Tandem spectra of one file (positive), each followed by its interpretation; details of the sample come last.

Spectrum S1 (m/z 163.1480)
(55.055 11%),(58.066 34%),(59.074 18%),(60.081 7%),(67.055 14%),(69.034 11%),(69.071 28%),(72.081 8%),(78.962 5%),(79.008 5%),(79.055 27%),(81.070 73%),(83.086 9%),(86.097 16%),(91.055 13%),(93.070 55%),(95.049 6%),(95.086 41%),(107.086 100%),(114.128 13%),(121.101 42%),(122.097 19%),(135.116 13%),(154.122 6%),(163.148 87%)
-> Neutral losses: C2H4 to 135.116, C3H6 to 121.101, C4H8 to 107.086, C5H8 to 95.086. By mass alone: 121.101 C9H13+, 107.086 C8H11+, 95.086 C7H11+, 93.070 C7H9+, 91.055 C7H7+, 83.086 C6H11+, 81.070 C6H9+, 79.055 C6H7+, 69.071 C5H9+, 67.055 C5H7+. No formula scored well. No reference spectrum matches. Collision energy 27.5.

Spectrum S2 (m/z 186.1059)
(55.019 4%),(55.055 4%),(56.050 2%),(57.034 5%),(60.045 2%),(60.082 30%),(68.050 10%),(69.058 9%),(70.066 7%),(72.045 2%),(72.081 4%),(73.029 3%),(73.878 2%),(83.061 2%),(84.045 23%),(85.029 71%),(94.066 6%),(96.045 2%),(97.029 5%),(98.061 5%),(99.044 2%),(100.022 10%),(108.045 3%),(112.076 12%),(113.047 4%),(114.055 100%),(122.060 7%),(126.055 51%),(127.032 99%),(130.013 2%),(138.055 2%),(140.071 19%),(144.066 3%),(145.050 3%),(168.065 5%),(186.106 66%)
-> Tentative composition C8H16N3S+. This spectrum alone may not be enough to confirm it. Some main peaks are unassigned, so the spectrum may be mixed. Collision energy 27.5.

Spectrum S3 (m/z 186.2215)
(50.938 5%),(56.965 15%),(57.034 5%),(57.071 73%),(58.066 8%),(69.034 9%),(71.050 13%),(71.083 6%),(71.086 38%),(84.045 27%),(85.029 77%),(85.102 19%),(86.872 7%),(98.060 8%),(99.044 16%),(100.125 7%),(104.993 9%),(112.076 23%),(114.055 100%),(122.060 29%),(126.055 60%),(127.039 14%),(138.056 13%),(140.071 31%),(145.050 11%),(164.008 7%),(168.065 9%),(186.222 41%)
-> By mass alone: 85.102 C6H13+, 71.086 C5H11+. No formula scored well. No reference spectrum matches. Collision energy 27.5.

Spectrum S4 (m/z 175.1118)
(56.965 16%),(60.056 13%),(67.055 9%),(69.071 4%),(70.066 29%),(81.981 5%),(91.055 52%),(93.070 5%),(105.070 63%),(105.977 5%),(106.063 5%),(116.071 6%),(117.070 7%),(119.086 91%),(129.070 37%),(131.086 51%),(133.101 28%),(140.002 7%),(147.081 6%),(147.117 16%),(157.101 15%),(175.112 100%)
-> Neutral losses: H2O to 157.101, CO to 147.117, C2H2O to 133.101, C2H6O to 129.070. By mass alone: 157.101 C12H13+, 147.117 C11H15+, 133.101 C10H13+, 131.086 C10H11+, 129.070 C10H9+, 119.086 C9H11+, 117.070 C9H9+, 105.070 C8H9+, 93.070 C7H9+, 91.055 C7H7+. Possible markers: 91.055 (benzyl or tropylium). No formula scored well. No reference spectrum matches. Collision energy 27.5.

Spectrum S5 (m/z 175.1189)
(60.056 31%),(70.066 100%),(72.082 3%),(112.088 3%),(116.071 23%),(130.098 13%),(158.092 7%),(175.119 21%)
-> Tentatively Arginine, NC(N)=NCCCC(N)C(=O)O (C6H14N4O2, [M+H]+). Likely class: Carboxylic acids and derivatives. (p = 0.69). Collision energy 27.5.
Peak assignments: 70.066 C4H8N+; 116.071 C5H10NO2+; 130.098 C5H12N3O+; 158.092 C6H12N3O2+; 175.119 precursor
Structure candidates for C6H14N4O2 [M+H]+, most likely first: Arginine, NC(N)=NCCCC(N)C(=O)O (0.69); not listed (0.31)

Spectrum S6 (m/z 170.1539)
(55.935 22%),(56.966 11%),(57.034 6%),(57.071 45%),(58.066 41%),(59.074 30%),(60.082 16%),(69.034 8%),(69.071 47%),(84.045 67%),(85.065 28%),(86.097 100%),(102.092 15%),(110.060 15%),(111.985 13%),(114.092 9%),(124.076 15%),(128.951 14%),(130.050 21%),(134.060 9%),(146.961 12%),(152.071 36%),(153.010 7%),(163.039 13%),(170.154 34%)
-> Ion C10H20NO+, likely [M+H]+ of C10H19NO; structure open. (p = 0.78). Collision energy 27.5.
Peak assignments: 57.034 C3H5O+; 57.071 C4H9+; 58.066 C3H8N+; 60.082 C3H10N+; 69.034 C4H5O+; 69.071 C5H9+; 84.045 C4H6NO+; 85.065 C5H9O+; 86.097 C5H12N+; 102.092 C5H12NO+; 114.092 C6H12NO+; 170.154 precursor

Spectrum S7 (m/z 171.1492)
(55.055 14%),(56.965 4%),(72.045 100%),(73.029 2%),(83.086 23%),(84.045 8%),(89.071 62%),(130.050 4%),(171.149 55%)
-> Tentatively 3-Cyclohexyl-1,1-dimethylurea, CN(C)C(=O)NC1CCCCC1 (C9H18N2O, [M+H]+). (p = 0.55). Collision energy 27.5.
Peak assignments: 55.055 C4H7+; 72.045 C3H6NO+; 83.086 C6H11+; 84.045 C4H6NO+; 89.071 C3H9N2O+; 171.149 precursor
Structure candidates for C9H18N2O [M+H]+, most likely first: 3-Cyclohexyl-1,1-dimethylurea, CN(C)C(=O)NC1CCCCC1 (0.55); not listed (0.45)

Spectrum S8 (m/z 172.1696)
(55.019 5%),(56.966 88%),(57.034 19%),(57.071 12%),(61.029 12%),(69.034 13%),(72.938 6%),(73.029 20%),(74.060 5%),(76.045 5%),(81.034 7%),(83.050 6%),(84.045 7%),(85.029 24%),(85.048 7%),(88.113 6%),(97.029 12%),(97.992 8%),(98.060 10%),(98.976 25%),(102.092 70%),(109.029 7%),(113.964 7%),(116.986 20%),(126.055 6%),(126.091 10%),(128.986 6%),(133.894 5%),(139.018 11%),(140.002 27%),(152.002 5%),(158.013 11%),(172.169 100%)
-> Ion C10H22NO+, likely [M+H]+ of C10H21NO; structure open. Some main peaks are unassigned, so the spectrum may be mixed. Collision energy 27.5.

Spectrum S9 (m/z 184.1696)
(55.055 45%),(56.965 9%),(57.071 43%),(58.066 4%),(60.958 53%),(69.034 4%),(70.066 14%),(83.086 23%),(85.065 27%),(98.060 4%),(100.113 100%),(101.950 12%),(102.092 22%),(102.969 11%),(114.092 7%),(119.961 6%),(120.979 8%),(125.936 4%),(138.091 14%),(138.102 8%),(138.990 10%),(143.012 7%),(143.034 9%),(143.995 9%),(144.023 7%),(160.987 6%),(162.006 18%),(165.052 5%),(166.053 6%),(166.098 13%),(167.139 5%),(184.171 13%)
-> Ion C11H22NO+, likely [M+H]+ of C11H21NO; structure open. (p = 0.74). Collision energy 27.5.
Peak assignments: 55.055 C4H7+; 57.071 C4H9+; 70.066 C4H8N+; 83.086 C6H11+; 85.065 C5H9O+; 98.060 C5H8NO+; 100.113 C6H14N+; 102.092 C5H12NO+; 114.092 C6H12NO+; 184.171 precursor
Structure candidates for C11H21NO [M+H]+, most likely first: N-hex-5-enylpentanamide, C=CCCCCNC(=O)CCCC (0.24); not listed (0.76)

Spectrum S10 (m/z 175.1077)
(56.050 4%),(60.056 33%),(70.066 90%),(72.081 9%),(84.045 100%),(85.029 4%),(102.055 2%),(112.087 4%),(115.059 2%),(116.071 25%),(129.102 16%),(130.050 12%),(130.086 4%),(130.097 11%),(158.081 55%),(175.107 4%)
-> Ion C7H15N2O3+, likely [M+H]+ of C7H14N2O3; structure open. Likely class: Carboxylic acids and derivatives. (p = 0.81). Collision energy 27.5.
Peak assignments: 70.066 C4H8N+; 72.081 C4H10N+; 84.045 C4H6NO+; 116.071 C5H10NO2+; 129.102 C6H13N2O+; 130.050 C5H8NO3+; 130.086 C6H12NO2+; 158.081 C7H12NO3+; 175.107 precursor

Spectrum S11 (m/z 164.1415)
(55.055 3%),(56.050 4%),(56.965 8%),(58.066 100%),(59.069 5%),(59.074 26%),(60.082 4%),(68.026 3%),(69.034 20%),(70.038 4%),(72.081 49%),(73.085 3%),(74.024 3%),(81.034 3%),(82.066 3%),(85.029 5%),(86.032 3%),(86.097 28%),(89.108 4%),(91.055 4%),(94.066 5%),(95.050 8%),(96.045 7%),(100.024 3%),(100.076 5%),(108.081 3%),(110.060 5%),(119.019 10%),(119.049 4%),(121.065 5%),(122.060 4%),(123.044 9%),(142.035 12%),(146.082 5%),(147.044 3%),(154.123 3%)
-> By mass alone: 86.097 C5H12N+. Possible markers: 86.097 (leucine or isoleucine immonium). No formula scored well. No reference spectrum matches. Collision energy 27.5.

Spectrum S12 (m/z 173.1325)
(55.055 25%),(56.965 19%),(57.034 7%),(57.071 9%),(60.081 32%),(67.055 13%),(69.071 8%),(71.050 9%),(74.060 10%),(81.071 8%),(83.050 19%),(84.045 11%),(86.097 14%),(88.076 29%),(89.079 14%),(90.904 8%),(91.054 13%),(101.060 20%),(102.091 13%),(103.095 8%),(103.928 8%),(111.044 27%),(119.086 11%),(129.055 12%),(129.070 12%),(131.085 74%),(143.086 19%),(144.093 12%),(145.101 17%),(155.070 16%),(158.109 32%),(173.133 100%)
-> Neutral losses: C2H4 to 145.101, C3H6 to 131.085. By mass alone: 145.101 C11H13+, 143.086 C11H11+, 131.085 C10H11+, 129.070 C10H9+, 119.086 C9H11+, 91.054 C7H7+, 81.071 C6H9+, 67.055 C5H7+. Possible markers: 91.054 (benzyl or tropylium). No formula scored well. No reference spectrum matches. Collision energy 27.5.

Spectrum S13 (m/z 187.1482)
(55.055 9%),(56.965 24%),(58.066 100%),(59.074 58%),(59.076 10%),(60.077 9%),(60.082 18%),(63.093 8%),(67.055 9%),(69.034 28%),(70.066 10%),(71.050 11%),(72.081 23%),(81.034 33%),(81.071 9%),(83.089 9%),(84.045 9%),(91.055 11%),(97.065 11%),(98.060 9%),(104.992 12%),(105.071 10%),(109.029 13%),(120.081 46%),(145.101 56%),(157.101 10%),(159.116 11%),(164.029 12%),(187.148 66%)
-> Neutral losses: C2H4 to 159.116, C3H6 to 145.101. By mass alone: 157.101 C12H13+, 145.101 C11H13+, 91.055 C7H7+. No formula scored well. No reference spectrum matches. Collision energy 27.5.

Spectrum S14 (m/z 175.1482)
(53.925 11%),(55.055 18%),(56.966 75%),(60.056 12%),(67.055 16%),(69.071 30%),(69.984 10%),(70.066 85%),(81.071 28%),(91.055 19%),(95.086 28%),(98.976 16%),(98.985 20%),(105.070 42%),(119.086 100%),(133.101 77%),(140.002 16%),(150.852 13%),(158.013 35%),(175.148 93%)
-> Neutral losses: C3H6 to 133.101, C4H8 to 119.086. By mass alone: 133.101 C10H13+, 119.086 C9H11+, 105.070 C8H9+, 95.086 C7H11+, 91.055 C7H7+, 81.071 C6H9+, 67.055 C5H7+. Possible markers: 91.055 (benzyl or tropylium). No formula scored well. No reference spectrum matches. Collision energy 27.5.

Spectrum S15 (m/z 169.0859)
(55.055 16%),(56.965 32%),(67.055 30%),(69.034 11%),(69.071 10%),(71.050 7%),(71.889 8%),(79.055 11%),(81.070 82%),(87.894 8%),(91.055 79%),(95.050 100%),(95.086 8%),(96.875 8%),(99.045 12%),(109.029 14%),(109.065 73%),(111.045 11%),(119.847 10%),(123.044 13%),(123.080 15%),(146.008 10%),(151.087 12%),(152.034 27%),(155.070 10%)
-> Ion C9H13O3+, likely [M+H]+ of C9H12O3; structure open. (p = 0.84). Collision energy 27.5.
Peak assignments: 55.055 C4H7+; 67.055 C5H7+; 69.034 C4H5O+; 69.071 C5H9+; 71.050 C4H7O+; 79.055 C6H7+; 81.070 C6H9+; 91.055 C7H7+; 95.050 C6H7O+; 95.086 C7H11+; 99.045 C5H7O2+; 109.029 C6H5O2+; 109.065 C7H9O+; 111.045 C6H7O2+; 123.044 C7H7O2+; 123.080 C8H11O+; 155.070 C8H11O3+

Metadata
Organism listed for the study: Physcomitrium patens
MS platform: Q Exactive
Dataset: Reference metabolome of Physcomitrium patens, several tissues, redundant spectra removed
